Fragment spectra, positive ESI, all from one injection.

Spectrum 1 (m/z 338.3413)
(57.0706) 67 = C4H9+
(59.0499) 48 = C3H7O+
(60.0815) 59 = C3H10N+
(69.0705) 68 = C5H9+
(71.0861) 42 = C5H11+
(81.0706) 48 = C6H9+
(83.0862) 77 = C6H11+
(95.0862) 65 = C7H11+
(97.1016) 80 = C7H13+
(101.0601) 50
(109.1015) 51 = C8H13+
(111.1171) 35 = C8H15+
(135.1169) 79 = C10H15+
(142.9387) 40
(256.8776) 53
(270.8761) 93
(300.8691) 100
(338.3423) 37 = C22H44NO+ (precursor)
Interpretation: Ion formula C22H44NO+; adduct and structure open. Possibly formed in the source. (p = 0.99). RT = 47.8 min

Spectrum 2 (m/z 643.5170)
(59.0498) 9 = C3H7O+
(67.0548) 4 = C5H7+
(69.0705) 4 = C5H9+
(81.0704) 8 = C6H9+
(83.0861) 5 = C6H11+
(89.0602) 4
(90.9771) 5
(95.0861) 9 = C7H11+
(109.1014) 4 = C8H13+
(121.1009) 4 = C9H13+
(126.0318) 4
(256.2642) 5 = C16H34NO+
(262.2528) 55 = C18H32N+
(280.2632) 19 = C18H34NO+
(500.4827) 100 = C34H62NO+
(501.4854) 14
(518.4932) 24 = C34H64NO2+
(519.4962) 4
Interpretation: [M+H]+ of C36H71N2O5P; a weak lead is CCCCCCCCCC=CCCC=CC(O)C(COP(=O)(O)CCN)NC(=O)CCCCCCCCCCCCCCC or something close to it. Likely class: Sphingolipids. (p = 0.52). RT = 47.8 min.
Candidates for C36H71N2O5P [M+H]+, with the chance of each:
- CCCCCCCCCC=CCCC=CC(O)C(COP(=O)(O)CCN)NC(=O)CCCCCCCCCCCCCCC: 38%
- none of these: 62%

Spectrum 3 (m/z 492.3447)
(81.0705) 7 = C6H9+
(95.0861) 6 = C7H11+
(155.0108) 8 = C3H8O5P+
(270.8770) 6
(272.8734) 4
(274.8724) 7
(320.3309) 100 = C22H42N+
(321.3344) 14
(336.8033) 12
(338.3414) 51 = C22H44NO+
(338.8012) 14
(340.7983) 13
(362.7820) 6
(364.7802) 9
(366.7786) 14
(413.3242) 18
(418.3095) 8 = C22H45NO4P+
(474.3353) 14 = C25H49NO5P+
Interpretation: Probably LPE O-20:2, C25H50NO6P, as [M+H]+. (p = 0.84). RT = 48.0 min

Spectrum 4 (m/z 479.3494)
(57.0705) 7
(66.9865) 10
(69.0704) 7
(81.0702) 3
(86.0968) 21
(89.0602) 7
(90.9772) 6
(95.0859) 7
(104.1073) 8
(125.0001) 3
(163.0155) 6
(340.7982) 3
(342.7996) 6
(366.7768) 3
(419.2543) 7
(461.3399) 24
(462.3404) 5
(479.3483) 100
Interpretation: Mass differences fit H2O to 461.3399. By mass alone: 104.1073 C5H14NO+, 95.0859 C7H11+, 89.0602 C4H9O2+, 86.0968 C5H12N+, 81.0702 C6H9+, 69.0704 C5H9+, 57.0705 C4H9+. RT = 48.0 min

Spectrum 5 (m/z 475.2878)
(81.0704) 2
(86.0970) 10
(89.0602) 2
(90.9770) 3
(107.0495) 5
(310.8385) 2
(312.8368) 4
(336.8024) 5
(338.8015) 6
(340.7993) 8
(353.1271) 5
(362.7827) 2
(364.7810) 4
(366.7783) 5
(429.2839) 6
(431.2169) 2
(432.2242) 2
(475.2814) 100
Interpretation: Mass differences fit CH2O2 to 429.2839. By mass alone: 107.0495 C7H7O+, 89.0602 C4H9O2+, 86.0970 C5H12N+, 81.0704 C6H9+. RT = 47.8 min

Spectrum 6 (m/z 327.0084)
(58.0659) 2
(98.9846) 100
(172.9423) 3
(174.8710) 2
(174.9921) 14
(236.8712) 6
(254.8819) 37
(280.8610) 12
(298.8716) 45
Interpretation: Best ion formula, uncertain: C9H19Cl3O4P+. RT = 47.9 min

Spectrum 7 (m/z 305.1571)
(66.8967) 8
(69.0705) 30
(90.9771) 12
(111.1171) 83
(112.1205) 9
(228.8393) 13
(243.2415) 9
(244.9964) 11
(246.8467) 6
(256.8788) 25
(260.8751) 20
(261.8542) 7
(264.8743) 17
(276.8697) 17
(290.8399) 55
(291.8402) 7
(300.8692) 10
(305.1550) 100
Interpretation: By mass alone: 111.1171 C8H15+, 69.0705 C5H9+. RT = 47.9 min

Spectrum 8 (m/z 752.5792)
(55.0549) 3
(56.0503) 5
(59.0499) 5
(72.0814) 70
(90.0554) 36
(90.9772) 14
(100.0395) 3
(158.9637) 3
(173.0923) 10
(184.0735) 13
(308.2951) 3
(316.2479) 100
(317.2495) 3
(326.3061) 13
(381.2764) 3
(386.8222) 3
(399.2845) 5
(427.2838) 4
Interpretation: By mass alone: 173.0923 C7H13N2O3+, 90.0554 C3H8NO2+, 72.0814 C4H10N+, 59.0499 C3H7O+. RT = 47.8 min

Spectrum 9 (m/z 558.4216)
(57.0342) 4 = C3H5O+
(57.0706) 2
(59.0499) 100 = C3H7O+
(69.0706) 3
(90.9773) 2
(95.0860) 3
(97.1013) 2
(115.0757) 4
(117.0912) 36 = C6H13O2+
(175.1337) 3
(222.9354) 8
(278.9494) 2
(360.7842) 2
(373.2058) 3
(446.2345) 2
(495.1872) 7
(497.2057) 4
Interpretation: Tentatively PPG (9), CC(O)COC(C)COC(C)COC(C)COC(C)COC(C)COC(C)COC(C)COC(C)CO (C27H56O10, [M+NH4]+). Likely class: Organooxygen compounds. (p = 0.57). RT = 47.8 min.
Candidates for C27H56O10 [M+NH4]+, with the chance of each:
- PPG (9), CC(O)COC(C)COC(C)COC(C)COC(C)COC(C)COC(C)COC(C)COC(C)CO: 57%
- none of these: 43%

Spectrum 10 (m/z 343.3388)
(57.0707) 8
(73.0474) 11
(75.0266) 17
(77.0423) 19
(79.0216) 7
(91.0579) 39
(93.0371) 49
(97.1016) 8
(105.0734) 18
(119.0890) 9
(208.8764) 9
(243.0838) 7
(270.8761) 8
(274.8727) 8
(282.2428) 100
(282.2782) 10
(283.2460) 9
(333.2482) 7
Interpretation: By mass alone: 97.1016 C7H13+, 57.0707 C4H9+. RT = 48.0 min

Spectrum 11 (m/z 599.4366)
(57.0343) 6 = C3H5O+
(59.0500) 100 = C3H7O+
(71.0861) 4
(81.0706) 5 = C6H9+
(87.0446) 5 = C4H7O2+
(90.9772) 18
(95.0862) 3
(101.0601) 24 = C5H9O2+
(101.0959) 3
(115.0751) 4
(117.0913) 14 = C6H13O2+
(139.0159) 4
(141.8186) 3
(293.9903) 3
(487.6843) 4
(503.6753) 4
(599.4362) 21 = C30H63O11+ (precursor)
Interpretation: [M+H]+ of C30H62O11; a weak lead is CC(O)COC(C)COC(C)COC(C)COC(C)COCC(C)OCC(C)OCC(C)OCC(C)OCC(C)O or something close to it. Likely class: Organooxygen compounds. (p = 0.52). RT = 47.8 min.
Candidates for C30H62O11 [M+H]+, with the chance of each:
- PPG (10), CC(O)COC(C)COC(C)COC(C)COC(C)COC(C)COC(C)COC(C)COC(C)COC(C)CO: 30%
- CC(O)COC(C)COC(C)COC(C)COC(C)COCC(C)OCC(C)OCC(C)OCC(C)OCC(C)O: 13%
- none of these: 57%

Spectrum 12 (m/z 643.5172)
(57.0706) 4 = C4H9+
(59.0499) 7 = C3H7O+
(67.0548) 4 = C5H7+
(69.0705) 5 = C5H9+
(81.0706) 9 = C6H9+
(83.0861) 4 = C6H11+
(89.0602) 3
(95.0857) 7 = C7H11+
(101.0600) 4
(109.1014) 5 = C8H13+
(133.1012) 5 = C10H13+
(256.2633) 5 = C16H34NO+
(262.2528) 47 = C18H32N+
(263.2568) 2
(280.2631) 20 = C18H34NO+
(500.4828) 100 = C34H62NO+
(501.4859) 13
(518.4935) 25 = C34H64NO2+
Interpretation: [M+H]+ of C36H71N2O5P; a weak lead is CCCCCCCCCC=CCCC=CC(O)C(COP(=O)(O)CCN)NC(=O)CCCCCCCCCCCCCCC or something close to it. Likely class: Sphingolipids. (p = 0.52). RT = 47.9 min.
Candidates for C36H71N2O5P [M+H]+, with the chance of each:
- CCCCCCCCCC=CCCC=CC(O)C(COP(=O)(O)CCN)NC(=O)CCCCCCCCCCCCCCC: 38%
- none of these: 62%

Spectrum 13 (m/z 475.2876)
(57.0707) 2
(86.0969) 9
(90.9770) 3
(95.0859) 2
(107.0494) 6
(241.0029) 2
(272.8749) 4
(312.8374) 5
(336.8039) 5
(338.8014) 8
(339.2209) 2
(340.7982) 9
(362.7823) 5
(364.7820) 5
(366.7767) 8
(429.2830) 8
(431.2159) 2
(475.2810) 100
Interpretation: Mass differences fit CH2O2 to 429.2830. By mass alone: 107.0494 C7H7O+, 95.0859 C7H11+, 86.0969 C5H12N+, 57.0707 C4H9+. RT = 48.0 min

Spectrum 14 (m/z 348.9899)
(57.0706) 17 = C4H9+
(69.0705) 16 = C5H9+
(71.0862) 7 = C5H11+
(81.0704) 7 = C6H9+
(83.0861) 6 = C6H11+
(95.0859) 12 = C7H11+
(97.1018) 15 = C7H13+
(139.0155) 51
(181.9892) 6
(196.9740) 21
(212.8719) 13
(215.0240) 12
(272.8746) 13
(272.9820) 100
(274.8722) 12
(340.7978) 7
(345.1588) 5
(348.9897) 80 = C9H18Cl3NaO4P+ (precursor)
Interpretation: [M+Na]+ of C9H18Cl3O4P; probably Tris(1-chloro-2-propyl)phosphate, CC(CCl)OP(=O)(OC(C)CCl)OC(C)CCl or a near isomer. Likely class: Organic phosphoric acids and derivatives. (p = 0.76). RT = 47.8 min.
Candidates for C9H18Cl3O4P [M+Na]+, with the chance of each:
- Tris(1-chloro-2-propyl)phosphate, CC(CCl)OP(=O)(OC(C)CCl)OC(C)CCl: 29%
- Tris(3-chloropropyl) phosphate, O=P(OCCCCl)(OCCCCl)OCCCCl: 5%
- bis(1-chloropropan-2-yl) 2-chloropropyl phosphate, CC(Cl)COP(=O)(OC(C)CCl)OC(C)CCl: 4%
- Tris(2-chloropropyl) phosphate, CC(Cl)COP(=O)(OCC(C)Cl)OCC(C)Cl: 3%
- none of these: 59%

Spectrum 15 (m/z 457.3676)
(57.0707) 23 = C4H9+
(59.0500) 47 = C3H7O+
(69.0706) 13 = C5H9+
(83.0859) 12 = C6H11+
(89.0602) 12
(90.9771) 24
(95.0860) 41 = C7H11+
(109.1017) 27 = C8H13+
(121.1014) 13 = C9H13+
(129.0524) 100
(135.1169) 30 = C10H15+
(149.1324) 22 = C11H17+
(161.1328) 21 = C12H17+
(191.1794) 25 = C14H23+
(222.9352) 39
(294.8637) 10
(303.1299) 22
(416.7774) 12
Interpretation: Ion C30H49O3+, likely [M+H]+ of C30H48O3; structure open. Likely class: Prenol lipids. (p = 0.95). RT = 47.8 min.
Candidates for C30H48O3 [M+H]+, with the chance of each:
- Oleanolic acid, CC1(C)CCC2(C(=O)O)CCC3(C)C(=CCC4C5(C)CCC(O)C(C)(C)C5CCC43C)C2C1: 12%
- Dulcioic acid, CC1C(C(=O)O)CCC2(C)CCC3(C)C(=CCC4C5(C)CCC(O)C(C)(C)C5CCC43C)C12: 6%
- Oleanolic Acid (Caryophyllin), CC1(C)CC(C(=O)O)C2CCC3(C)C(=CCC4C5(C)CCC(O)C(C)(C)C5CCC43C)C2C1: 6%
- Katonic acid, CC1(C(=O)O)CCC2(C)CCC3(C)C(=CCC4C5(C)CCC(O)C(C)(C)C5CCC43C)C2C1: 5%
- Ursolic acid (Malol), CC1CC(C(=O)O)C2CCC3(C)C(=CCC4C5(C)CCC(O)C(C)(C)C5CCC43C)C2C1C: 5%
- none of these: 66%

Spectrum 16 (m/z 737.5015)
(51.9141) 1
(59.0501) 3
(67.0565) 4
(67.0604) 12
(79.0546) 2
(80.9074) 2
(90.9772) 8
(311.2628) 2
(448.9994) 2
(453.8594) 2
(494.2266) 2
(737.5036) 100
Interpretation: Best ion formula, uncertain: C36H74NaO13+. Another ion of the same compound would help confirm this. RT = 47.9 min

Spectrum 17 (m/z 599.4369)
(50.9115) 3
(57.0344) 5 = C3H5O+
(59.0499) 100 = C3H7O+
(81.0703) 4
(86.0968) 3
(89.0601) 6 = C4H9O2+
(90.9772) 7
(95.0860) 4
(101.0601) 22 = C5H9O2+
(117.0914) 23 = C6H13O2+
(133.0866) 5 = C6H13O3+
(139.0155) 5
(175.1330) 4
(364.7784) 5
(426.9348) 4
(471.6886) 5
(487.6832) 5
(503.6719) 4
Interpretation: [M+H]+ of C30H62O11; a weak lead is CC(O)COC(C)COC(C)COC(C)COC(C)COCC(C)OCC(C)OCC(C)OCC(C)OCC(C)O or something close to it. Likely class: Organooxygen compounds. (p = 0.52). RT = 47.9 min.
Candidates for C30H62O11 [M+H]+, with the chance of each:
- PPG (10), CC(O)COC(C)COC(C)COC(C)COC(C)COC(C)COC(C)COC(C)COC(C)COC(C)CO: 30%
- CC(O)COC(C)COC(C)COC(C)COC(C)COCC(C)OCC(C)OCC(C)OCC(C)OCC(C)O: 13%
- none of these: 57%

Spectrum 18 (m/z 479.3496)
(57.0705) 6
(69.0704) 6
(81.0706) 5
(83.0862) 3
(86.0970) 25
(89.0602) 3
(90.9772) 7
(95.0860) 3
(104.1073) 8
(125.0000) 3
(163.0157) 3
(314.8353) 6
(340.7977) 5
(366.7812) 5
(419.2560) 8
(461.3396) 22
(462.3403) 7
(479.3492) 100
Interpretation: Mass differences fit H2O to 461.3396. By mass alone: 104.1073 C5H14NO+, 95.0860 C7H11+, 89.0602 C4H9O2+, 86.0970 C5H12N+, 83.0862 C6H11+, 81.0706 C6H9+, 69.0704 C5H9+, 57.0705 C4H9+. RT = 47.8 min

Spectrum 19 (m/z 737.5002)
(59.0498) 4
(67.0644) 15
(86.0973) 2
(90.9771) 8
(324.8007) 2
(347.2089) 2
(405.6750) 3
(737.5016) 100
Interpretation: By mass alone: 86.0973 C5H12N+, 59.0498 C3H7O+. RT = 48.0 min

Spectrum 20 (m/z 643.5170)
(59.0498) 6 = C3H7O+
(67.0548) 5 = C5H7+
(69.0704) 5 = C5H9+
(81.0704) 6 = C6H9+
(83.0861) 4
(95.0858) 9 = C7H11+
(109.1015) 5 = C8H13+
(121.1012) 5 = C9H13+
(126.0322) 2
(133.1018) 2
(262.2528) 56 = C18H32N+
(263.2561) 4
(280.2628) 18
(366.7759) 2
(500.4824) 100 = C34H62NO+
(501.4861) 15
(518.4937) 26 = C34H64NO2+
(519.4974) 2
Interpretation: [M+H]+ of C36H71N2O5P; a weak lead is CCCCCCCCCC=CCCC=CC(O)C(COP(=O)(O)CCN)NC(=O)CCCCCCCCCCCCCCC or something close to it. Likely class: Sphingolipids. (p = 0.52). RT = 48.0 min.
Candidates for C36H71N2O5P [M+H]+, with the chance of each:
- CCCCCCCCCC=CCCC=CC(O)C(COP(=O)(O)CCN)NC(=O)CCCCCCCCCCCCCCC: 38%
- none of these: 62%

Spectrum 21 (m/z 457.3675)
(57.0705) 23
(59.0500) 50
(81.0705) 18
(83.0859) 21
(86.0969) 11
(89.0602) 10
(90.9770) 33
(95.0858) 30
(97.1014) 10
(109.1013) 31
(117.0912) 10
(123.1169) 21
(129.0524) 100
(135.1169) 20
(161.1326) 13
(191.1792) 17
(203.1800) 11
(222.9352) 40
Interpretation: By mass alone: 161.1326 C12H17+, 135.1169 C10H15+, 123.1169 C9H15+, 117.0912 C6H13O2+, 109.1013 C8H13+, 97.1014 C7H13+, 95.0858 C7H11+, 89.0602 C4H9O2+, 86.0969 C5H12N+, 83.0859 C6H11+, 81.0705 C6H9+, 57.0705 C4H9+. RT = 47.9 min

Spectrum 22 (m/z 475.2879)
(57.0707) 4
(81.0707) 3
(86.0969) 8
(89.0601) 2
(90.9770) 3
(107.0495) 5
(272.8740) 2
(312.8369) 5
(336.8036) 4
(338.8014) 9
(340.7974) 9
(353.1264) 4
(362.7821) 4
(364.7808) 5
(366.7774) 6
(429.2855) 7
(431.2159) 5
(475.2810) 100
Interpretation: By mass alone: 107.0495 C7H7O+, 89.0601 C4H9O2+, 86.0969 C5H12N+, 81.0707 C6H9+, 57.0707 C4H9+. RT = 47.9 min

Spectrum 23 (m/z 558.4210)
(57.0342) 5 = C3H5O+
(59.0499) 100 = C3H7O+
(69.0704) 2
(71.0861) 3
(81.0705) 2
(89.0603) 7 = C4H9O2+
(90.9773) 2
(95.0859) 2
(115.0755) 3
(117.0912) 29 = C6H13O2+
(159.9816) 2
(175.1332) 4
(251.9623) 4
(317.1234) 2
(362.7824) 4
(364.7802) 2
(366.7794) 3
(497.2127) 2
Interpretation: Tentatively PPG (9), CC(O)COC(C)COC(C)COC(C)COC(C)COC(C)COC(C)COC(C)COC(C)CO (C27H56O10, [M+NH4]+). Likely class: Organooxygen compounds. (p = 0.57). RT = 47.9 min.
Candidates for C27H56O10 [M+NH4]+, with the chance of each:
- PPG (9), CC(O)COC(C)COC(C)COC(C)COC(C)COC(C)COC(C)COC(C)COC(C)CO: 57%
- none of these: 43%

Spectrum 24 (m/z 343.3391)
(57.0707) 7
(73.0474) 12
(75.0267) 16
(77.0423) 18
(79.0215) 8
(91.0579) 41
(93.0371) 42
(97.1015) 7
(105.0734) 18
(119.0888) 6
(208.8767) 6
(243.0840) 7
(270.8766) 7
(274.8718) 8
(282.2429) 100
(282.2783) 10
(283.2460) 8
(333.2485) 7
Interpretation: By mass alone: 97.1015 C7H13+. RT = 47.9 min

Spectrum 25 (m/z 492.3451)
(69.0704) 6 = C5H9+
(81.0704) 5 = C6H9+
(83.0860) 5 = C6H11+
(109.1015) 5 = C8H13+
(272.8741) 7
(274.8732) 5
(320.3310) 100 = C22H42N+
(321.3351) 11
(336.8043) 6
(338.3414) 48 = C22H44NO+
(338.8000) 13
(339.3452) 8
(340.7989) 15
(364.7829) 5
(366.7773) 9
(413.3238) 14
(418.3080) 10 = C22H45NO4P+
(474.3357) 12 = C25H49NO5P+
Interpretation: Probably LPE O-20:2, C25H50NO6P, as [M+H]+. (p = 0.85). RT = 47.9 min

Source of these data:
Species: Bathymodiolus azoricus
Instrument: Q Exactive
Preparation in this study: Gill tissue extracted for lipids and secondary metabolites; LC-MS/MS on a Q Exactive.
Material: gill tissue
Data set: Bathymodiolus comp
MassIVE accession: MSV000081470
